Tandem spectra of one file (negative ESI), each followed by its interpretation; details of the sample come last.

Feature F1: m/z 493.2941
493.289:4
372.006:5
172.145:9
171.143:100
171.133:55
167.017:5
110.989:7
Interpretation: Composition C24H46O8P-; not identified further. This scan alone may not settle the call. Some main peaks are unassigned, so the spectrum may be mixed. Retention 130 s. Energy setting: 20.

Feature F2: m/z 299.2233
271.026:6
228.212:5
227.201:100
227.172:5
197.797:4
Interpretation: Ion C17H31O4-, likely [M-H]- of C17H32O4; structure open. Estimated probability 0.87. Retention 138 s. Energy setting: 20.

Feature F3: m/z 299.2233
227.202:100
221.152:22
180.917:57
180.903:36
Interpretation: Ion C17H31O4-, likely [M-H]- of C17H32O4; structure open. Some main peaks are unassigned, so the spectrum may be mixed. Retention 138 s. Energy setting: 20.

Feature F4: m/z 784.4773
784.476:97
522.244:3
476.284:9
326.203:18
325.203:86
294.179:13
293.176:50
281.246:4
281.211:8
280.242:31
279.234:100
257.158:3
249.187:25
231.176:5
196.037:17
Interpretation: Main product ions: 325.203 C18H29O5-, 293.176 C17H25O4-, 279.234 C18H31O2-. Ion C41H71NO11P-, likely [M-H]- of C41H72NO11P; structure open. Likely class: Glycerophospholipids. Estimated probability 0.84. Retention 157 s. Energy setting: 20.
Possible structures for C41H72NO11P [M-H]- (probability): CCCCCC=CCC=CCCCCCCCC(=O)OCC(COP(=O)(O)OCCN)OC(=O)CC=CCC1C(O)CC(O)C1C=CC(O)CCCCC 0.18 | CCCCCC=CCC=CCCCCCCCC(=O)OC(COC(=O)CC=CCC1C(O)CC(O)C1C=CC(O)CCCCC)COP(=O)(O)OCCN 0.08 | none of these 0.74

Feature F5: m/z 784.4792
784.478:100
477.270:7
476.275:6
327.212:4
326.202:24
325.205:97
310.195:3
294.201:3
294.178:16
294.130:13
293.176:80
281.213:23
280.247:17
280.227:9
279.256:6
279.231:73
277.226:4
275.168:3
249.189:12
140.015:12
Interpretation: Assigned ions: 293.176 C17H25O4-, 281.213 C17H29O3-, 279.231 C18H31O2-. Ion C41H71NO11P-, likely [M-H]- of C41H72NO11P; structure open. Likely class: Glycerophospholipids. Estimated probability 0.82. Retention 157 s. Energy setting: 20.
Possible structures for C41H72NO11P [M-H]- (probability): CCCCCC=CCC=CCCCCCCCC(=O)OCC(COP(=O)(O)OCCN)OC(=O)CC=CCC1C(O)CC(O)C1C=CC(O)CCCCC 0.18 | CCCCCC=CCC=CCCCCCCCC(=O)OC(COC(=O)CC=CCC1C(O)CC(O)C1C=CC(O)CCCCC)COP(=O)(O)OCCN 0.08 | none of these 0.74

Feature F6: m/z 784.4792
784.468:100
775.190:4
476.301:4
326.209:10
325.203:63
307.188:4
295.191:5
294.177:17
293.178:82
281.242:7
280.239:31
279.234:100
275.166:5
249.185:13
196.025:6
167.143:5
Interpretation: Ion C41H71NO11P-, likely [M-H]- of C41H72NO11P; structure open. Likely class: Glycerophospholipids. Estimated probability 0.84. Retention 157 s. Energy setting: 20.
Possible structures for C41H72NO11P [M-H]- (probability): CCCCCC=CCC=CCCCCCCCC(=O)OCC(COP(=O)(O)OCCN)OC(=O)CC=CCC1C(O)CC(O)C1C=CC(O)CCCCC 0.18 | CCCCCC=CCC=CCCCCCCCC(=O)OC(COC(=O)CC=CCC1C(O)CC(O)C1C=CC(O)CCCCC)COP(=O)(O)OCCN 0.08 | none of these 0.74

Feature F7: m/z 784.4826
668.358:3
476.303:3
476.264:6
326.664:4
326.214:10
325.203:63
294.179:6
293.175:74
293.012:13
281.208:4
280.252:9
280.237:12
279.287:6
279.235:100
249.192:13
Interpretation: Ion C41H71NO11P-, likely [M-H]- of C41H72NO11P; structure open. Likely class: Glycerophospholipids. Estimated probability 0.84. Retention 158 s. Energy setting: 20.
Possible structures for C41H72NO11P [M-H]- (probability): CCCCCC=CCC=CCCCCCCCC(=O)OCC(COP(=O)(O)OCCN)OC(=O)CC=CCC1C(O)CC(O)C1C=CC(O)CCCCC 0.18 | CCCCCC=CCC=CCCCCCCCC(=O)OC(COC(=O)CC=CCC1C(O)CC(O)C1C=CC(O)CCCCC)COP(=O)(O)OCCN 0.08 | none of these 0.74

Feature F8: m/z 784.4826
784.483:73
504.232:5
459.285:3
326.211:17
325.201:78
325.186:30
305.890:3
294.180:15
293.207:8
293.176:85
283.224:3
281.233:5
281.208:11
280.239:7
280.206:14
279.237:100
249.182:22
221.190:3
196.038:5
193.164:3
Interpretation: Ion C41H71NO11P-, likely [M-H]- of C41H72NO11P; structure open. Likely class: Glycerophospholipids. Estimated probability 0.83. Retention 158 s. Energy setting: 20.
Possible structures for C41H72NO11P [M-H]- (probability): CCCCCC=CCC=CCCCCCCCC(=O)OCC(COP(=O)(O)OCCN)OC(=O)CC=CCC1C(O)CC(O)C1C=CC(O)CCCCC 0.18 | CCCCCC=CCC=CCCCCCCCC(=O)OC(COC(=O)CC=CCC1C(O)CC(O)C1C=CC(O)CCCCC)COP(=O)(O)OCCN 0.08 | none of these 0.74

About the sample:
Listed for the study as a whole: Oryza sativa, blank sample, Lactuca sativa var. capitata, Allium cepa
Acquired on: Waters Xevo G2 Q-Tof
Sample: organism: Lactuca sativa var. crispa; growth med: soil (promix and vermiculite); cultivar: Summer ruge; tissue: leaf, stem
Dataset: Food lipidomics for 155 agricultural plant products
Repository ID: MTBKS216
